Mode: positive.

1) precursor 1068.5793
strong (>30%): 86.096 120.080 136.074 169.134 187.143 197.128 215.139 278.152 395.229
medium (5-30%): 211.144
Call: Small ions: 169.134 C9H17N2O+, 86.096 C5H12N+. Commonly read as 86.096 (leucine or isoleucine immonium), though other structures fit. Retention time: 364 s.

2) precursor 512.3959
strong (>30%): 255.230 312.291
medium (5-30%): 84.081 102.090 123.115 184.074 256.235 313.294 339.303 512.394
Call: Small ions: 84.081 C5H10N+. Retention time: 443 s.

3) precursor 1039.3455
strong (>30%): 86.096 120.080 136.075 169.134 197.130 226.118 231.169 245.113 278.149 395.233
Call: Small ions: 86.096 C5H12N+. Commonly read as 86.096 (leucine or isoleucine immonium), though other structures fit. Retention time: 358 s.

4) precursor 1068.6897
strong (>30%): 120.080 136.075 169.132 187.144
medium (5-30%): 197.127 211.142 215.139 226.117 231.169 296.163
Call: Unassigned. Retention time: 349 s.

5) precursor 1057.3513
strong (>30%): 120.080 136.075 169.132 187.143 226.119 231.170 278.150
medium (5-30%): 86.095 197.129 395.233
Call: Small ions: 86.095 C5H12N+. Commonly read as 86.095 (leucine or isoleucine immonium), though other structures fit. Retention time: 345 s.

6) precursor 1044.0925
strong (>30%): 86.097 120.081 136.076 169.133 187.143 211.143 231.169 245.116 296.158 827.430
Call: Small ions: 136.076 C8H10NO+, 86.097 C5H12N+. Commonly read as 136.076 (tyrosine immonium), 86.097 (leucine or isoleucine immonium), though other structures fit. Retention time: 355 s.

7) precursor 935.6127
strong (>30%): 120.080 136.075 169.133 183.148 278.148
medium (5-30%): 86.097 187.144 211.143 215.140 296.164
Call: Small ions: 169.133 C9H17N2O+, 86.097 C5H12N+. Commonly read as 86.097 (leucine or isoleucine immonium), though other structures fit. Retention time: 370 s.

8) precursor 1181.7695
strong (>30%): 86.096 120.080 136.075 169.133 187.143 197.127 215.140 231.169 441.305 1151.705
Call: Small ions: 86.096 C5H12N+. Commonly read as 86.096 (leucine or isoleucine immonium), though other structures fit. Retention time: 356 s.

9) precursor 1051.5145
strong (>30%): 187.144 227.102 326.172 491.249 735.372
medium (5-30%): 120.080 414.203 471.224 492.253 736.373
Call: Unassigned. Retention time: 372 s.

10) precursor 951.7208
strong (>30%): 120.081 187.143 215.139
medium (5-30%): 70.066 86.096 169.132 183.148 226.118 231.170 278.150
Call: Small ions: 86.096 C5H12N+, 70.066 C4H8N+. Commonly read as 86.096 (leucine or isoleucine immonium), 70.066 (proline immonium), though other structures fit. Retention time: 360 s.

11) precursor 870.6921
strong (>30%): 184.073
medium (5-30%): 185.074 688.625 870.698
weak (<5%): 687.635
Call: Probably PC 42:2, C50H96NO8P, as [M+H]+. Retention time: 603 s.
Peak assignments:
184.073: C5H15NO4P+
688.625: C44H82NO4+
870.698: C50H97NO8P+ (precursor)

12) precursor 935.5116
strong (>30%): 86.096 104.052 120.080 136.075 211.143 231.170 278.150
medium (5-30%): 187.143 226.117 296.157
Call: Small ions: 86.096 C5H12N+. Commonly read as 86.096 (leucine or isoleucine immonium), though other structures fit. Retention time: 362 s.

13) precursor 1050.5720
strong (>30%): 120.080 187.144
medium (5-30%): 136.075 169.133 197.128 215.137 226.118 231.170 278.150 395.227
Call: Not annotated. Retention time: 382 s.

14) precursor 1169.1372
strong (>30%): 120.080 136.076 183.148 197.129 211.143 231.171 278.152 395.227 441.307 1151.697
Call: Small ions: 136.076 C8H10NO+. Commonly read as 136.076 (tyrosine immonium), though other structures fit. Retention time: 354 s.

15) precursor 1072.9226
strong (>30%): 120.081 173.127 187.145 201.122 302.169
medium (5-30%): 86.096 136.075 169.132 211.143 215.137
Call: Small ions: 86.096 C5H12N+. Commonly read as 86.096 (leucine or isoleucine immonium), though other structures fit. Retention time: 380 s.

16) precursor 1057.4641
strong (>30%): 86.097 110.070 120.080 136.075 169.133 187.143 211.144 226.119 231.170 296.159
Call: Small ions: 169.133 C9H17N2O+, 110.070 C5H8N3+, 86.097 C5H12N+. Commonly read as 110.070 (histidine immonium), 86.097 (leucine or isoleucine immonium), though other structures fit. Retention time: 346 s.

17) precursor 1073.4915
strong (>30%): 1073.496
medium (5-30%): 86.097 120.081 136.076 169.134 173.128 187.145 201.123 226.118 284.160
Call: Small ions: 169.134 C9H17N2O+, 136.076 C8H10NO+, 86.097 C5H12N+. Commonly read as 136.076 (tyrosine immonium), 86.097 (leucine or isoleucine immonium), though other structures fit. Retention time: 372 s.

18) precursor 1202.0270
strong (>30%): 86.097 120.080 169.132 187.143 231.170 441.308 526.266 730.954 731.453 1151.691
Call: Small ions: 86.097 C5H12N+. Commonly read as 86.097 (leucine or isoleucine immonium), though other structures fit. Retention time: 346 s.

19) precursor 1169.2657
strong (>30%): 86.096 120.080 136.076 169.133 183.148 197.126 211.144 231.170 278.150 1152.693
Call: Small ions: 136.076 C8H10NO+, 86.096 C5H12N+. Commonly read as 136.076 (tyrosine immonium), 86.096 (leucine or isoleucine immonium), though other structures fit. Retention time: 359 s.

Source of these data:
Source given for the study: food metagenome
Instrument: maXis
Study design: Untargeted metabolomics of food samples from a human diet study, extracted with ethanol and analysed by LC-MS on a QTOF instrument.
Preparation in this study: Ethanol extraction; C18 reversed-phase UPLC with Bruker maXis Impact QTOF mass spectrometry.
Material: food
Method: C18 RP-UPLC, Bruker maXis Impact QTOF
Extract: ethanol
Project: ONR - Human Diet - QTOF
Keywords: food
MassIVE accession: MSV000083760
